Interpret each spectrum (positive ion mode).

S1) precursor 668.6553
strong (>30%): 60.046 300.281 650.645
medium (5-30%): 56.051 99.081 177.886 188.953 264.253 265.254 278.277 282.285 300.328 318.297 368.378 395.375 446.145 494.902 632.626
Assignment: C42H86NO4+; most likely C42H85NO4 as [M+H]+. No structure assigned. Likely class: Sphingolipids. Eluted at 486 s.
Peak formulas, by exact mass: 99.081 = C6H11O+; 265.254 = C18H33O+; 300.281 = C22H36+•; 650.645 = C42H84NO3+

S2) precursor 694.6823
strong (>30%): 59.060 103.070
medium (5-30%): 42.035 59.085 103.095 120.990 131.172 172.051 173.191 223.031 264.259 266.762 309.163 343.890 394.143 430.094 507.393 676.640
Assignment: Low-mass fragments fit 59.085 C4H11+, 59.060 C2H7N2+. Eluted at 487 s.

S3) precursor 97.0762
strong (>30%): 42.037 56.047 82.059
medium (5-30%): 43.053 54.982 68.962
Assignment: Composition C5H9N2+; not identified further. Some main peaks are unassigned, so the spectrum may be mixed. Eluted at 490 s.

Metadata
Species: Canis lupus familiaris
Method: LC-QTOF CSH column, positive mode, MS/MS
Material: duodenum contents (pooled)
Dataset: Metabolomics Workbench ST000328 - GNPS - Primary metabolites at different points along dog gastrointestinal tract (CSH chromatography)
Repository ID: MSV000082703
